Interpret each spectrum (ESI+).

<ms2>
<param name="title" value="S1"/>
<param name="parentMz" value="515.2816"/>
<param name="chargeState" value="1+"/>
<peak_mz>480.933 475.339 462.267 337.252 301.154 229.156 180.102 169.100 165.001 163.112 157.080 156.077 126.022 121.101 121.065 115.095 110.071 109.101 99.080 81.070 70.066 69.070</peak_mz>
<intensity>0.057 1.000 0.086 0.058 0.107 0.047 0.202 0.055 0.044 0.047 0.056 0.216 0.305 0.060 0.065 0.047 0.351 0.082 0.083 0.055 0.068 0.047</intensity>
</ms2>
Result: Ion formula probably C24H44NaO10+. This ion alone may not settle the call. Much of the strong signal is not assigned to this ion. Eluted at 242 s.

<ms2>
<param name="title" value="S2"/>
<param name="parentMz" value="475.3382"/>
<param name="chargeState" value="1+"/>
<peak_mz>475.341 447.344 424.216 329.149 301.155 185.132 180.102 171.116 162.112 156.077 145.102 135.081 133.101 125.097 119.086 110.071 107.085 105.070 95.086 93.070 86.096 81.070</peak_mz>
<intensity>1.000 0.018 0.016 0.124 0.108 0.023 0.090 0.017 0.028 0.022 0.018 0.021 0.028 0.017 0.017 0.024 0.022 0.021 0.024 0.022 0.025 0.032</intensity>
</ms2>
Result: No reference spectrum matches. No formula scored well. Losses from the precursor: CO to 447.344. Fragments with one fitting formula: 156.077 C6H10N3O2+, 145.102 C11H13+, 135.081 C9H11O+, 133.101 C10H13+, 125.097 C8H13O+, 110.071 C5H8N3+, 107.085 C8H11+, 105.070 C8H9+, 95.086 C7H11+, 93.070 C7H9+, 86.096 C5H12N+, 81.070 C6H9+. Commonly read as 110.071 (histidine immonium), 86.096 (leucine or isoleucine immonium), though other structures fit. Eluted at 236 s.

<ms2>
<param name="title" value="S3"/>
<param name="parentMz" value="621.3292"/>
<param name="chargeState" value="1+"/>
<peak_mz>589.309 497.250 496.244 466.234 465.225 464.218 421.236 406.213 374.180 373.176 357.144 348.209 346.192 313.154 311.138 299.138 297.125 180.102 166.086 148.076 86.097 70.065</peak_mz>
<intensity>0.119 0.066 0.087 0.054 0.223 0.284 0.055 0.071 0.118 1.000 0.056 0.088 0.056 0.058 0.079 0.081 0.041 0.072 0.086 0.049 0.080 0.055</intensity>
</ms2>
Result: Ion formula probably C34H45N4O7+. Eluted at 227 s.
Peaks: 496.244 = C27H34N3O6+ | 466.234 = C26H32N3O5+ | 464.218 = C26H30N3O5+ | 406.213 = C24H28N3O3+ | 373.176 = C20H25N2O5+ | 357.144 = C19H21N2O5+ | 346.192 = C22H24N3O+ | 313.154 = C18H21N2O3+ | 311.138 = C18H19N2O3+ | 299.138 = C17H19N2O3+ | 297.125 = C17H17N2O3+ | 180.102 = C10H14NO2+ | 166.086 = C9H12NO2+ | 148.076 = C9H10NO+ | 86.097 = C5H12N+ | 70.065 = C4H8N+

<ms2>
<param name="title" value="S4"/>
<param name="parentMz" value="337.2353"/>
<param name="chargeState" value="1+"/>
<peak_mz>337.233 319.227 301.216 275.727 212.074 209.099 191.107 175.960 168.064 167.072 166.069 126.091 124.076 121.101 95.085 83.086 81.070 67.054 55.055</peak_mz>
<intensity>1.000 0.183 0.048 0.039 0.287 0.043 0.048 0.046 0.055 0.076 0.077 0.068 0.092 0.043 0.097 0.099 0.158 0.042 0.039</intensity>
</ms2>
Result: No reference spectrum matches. No formula scored well. Losses from the precursor: 2 H2O to 301.216. Fragments with one fitting formula: 124.076 C7H10NO+, 121.101 C9H13+, 95.085 C7H11+, 83.086 C6H11+, 81.070 C6H9+, 67.054 C5H7+, 55.055 C4H7+. Eluted at 244 s.

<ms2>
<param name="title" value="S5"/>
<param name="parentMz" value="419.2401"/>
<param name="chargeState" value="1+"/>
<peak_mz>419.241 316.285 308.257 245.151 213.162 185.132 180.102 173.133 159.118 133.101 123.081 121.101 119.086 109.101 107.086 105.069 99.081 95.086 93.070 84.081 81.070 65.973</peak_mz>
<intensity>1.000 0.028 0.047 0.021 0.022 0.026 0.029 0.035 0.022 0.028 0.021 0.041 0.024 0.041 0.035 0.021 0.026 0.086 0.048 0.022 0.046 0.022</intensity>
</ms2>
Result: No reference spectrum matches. No formula scored well. Fragments with one fitting formula: 173.133 C13H17+, 133.101 C10H13+, 123.081 C8H11O+, 121.101 C9H13+, 119.086 C9H11+, 109.101 C8H13+, 107.086 C8H11+, 105.069 C8H9+, 99.081 C6H11O+, 95.086 C7H11+, 93.070 C7H9+, 84.081 C5H10N+, 81.070 C6H9+. Commonly read as 84.081 (lysine or pipecolate immonium), though other structures fit. Eluted at 251 s.

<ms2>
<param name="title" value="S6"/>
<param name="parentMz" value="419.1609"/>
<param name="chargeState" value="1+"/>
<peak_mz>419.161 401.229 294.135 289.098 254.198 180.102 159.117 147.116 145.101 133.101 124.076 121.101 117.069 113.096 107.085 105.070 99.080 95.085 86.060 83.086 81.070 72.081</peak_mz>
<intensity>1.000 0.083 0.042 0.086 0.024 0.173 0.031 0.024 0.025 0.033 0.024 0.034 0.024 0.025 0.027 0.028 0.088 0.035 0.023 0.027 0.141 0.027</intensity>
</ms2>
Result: C19H28N2NaO5S+; most likely C19H28N2O5S as [M+Na]+. No structure assigned. This scan alone may not settle the call. Eluted at 233 s.
Peaks: 419.161 = precursor | 294.135 = C18H18N2O2+• | 289.098 = C13H18N2NaO2S+ | 180.102 = C10H14NO2+ | 159.117 = C12H15+ | 147.116 = C11H15+ | 145.101 = C11H13+ | 133.101 = C10H13+ | 124.076 = C7H10NO+ | 121.101 = C9H13+ | 117.069 = C9H9+ | 113.096 = C7H13O+ | 107.085 = C8H11+ | 105.070 = C8H9+ | 99.080 = C6H11O+ | 95.085 = C7H11+ | 86.060 = C4H8NO+ | 83.086 = C6H11+ | 81.070 = C6H9+ | 72.081 = C4H10N+
Possible structures for C19H28N2O5S [M+Na]+ (probability): 17% CC(C)(CO)C(O)C(=O)NCCC(=O)NCCSC(=O)Cc1ccccc1 (in silico) | 83% something else

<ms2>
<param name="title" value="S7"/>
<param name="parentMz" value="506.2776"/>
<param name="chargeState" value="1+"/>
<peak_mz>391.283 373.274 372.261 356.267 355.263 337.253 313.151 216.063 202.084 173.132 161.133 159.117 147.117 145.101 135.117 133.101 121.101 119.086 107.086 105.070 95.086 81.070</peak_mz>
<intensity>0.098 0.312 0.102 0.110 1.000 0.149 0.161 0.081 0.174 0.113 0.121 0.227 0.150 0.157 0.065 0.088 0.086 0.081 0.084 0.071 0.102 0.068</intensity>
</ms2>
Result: Ion formula C24H44NO8S+; adduct and structure open. Eluted at 251 s.

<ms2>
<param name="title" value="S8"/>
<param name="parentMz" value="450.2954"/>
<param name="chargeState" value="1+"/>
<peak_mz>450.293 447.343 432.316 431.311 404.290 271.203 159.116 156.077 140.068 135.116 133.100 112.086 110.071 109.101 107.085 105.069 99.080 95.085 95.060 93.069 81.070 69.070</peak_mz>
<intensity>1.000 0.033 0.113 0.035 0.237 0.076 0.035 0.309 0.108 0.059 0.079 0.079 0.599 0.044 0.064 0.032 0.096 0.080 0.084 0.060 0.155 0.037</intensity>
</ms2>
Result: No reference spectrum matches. Ranked ion formulas (unconfirmed): C24H40N3O5+ 0.84. If right, neutral C24H39N3O5, [M+H]+. If C24H40N3O5+: fragments: 404.290 C23H38N3O3+, 271.203 C14H27N2O3+, 159.116 C12H15+, 156.077 C6H10N3O2+, 135.116 C10H15+, 133.100 C10H13+, 112.086 C5H10N3+, 110.071 C5H8N3+, 109.101 C8H13+, 107.085 C8H11+, 105.069 C8H9+, 99.080 C6H11O+, 95.085 C7H11+, 95.060 C5H7N2+, 93.069 C7H9+, 81.070 C6H9+, 69.070 C5H9+. Losses from the precursor: CH2O2 to 404.290. Eluted at 232 s.
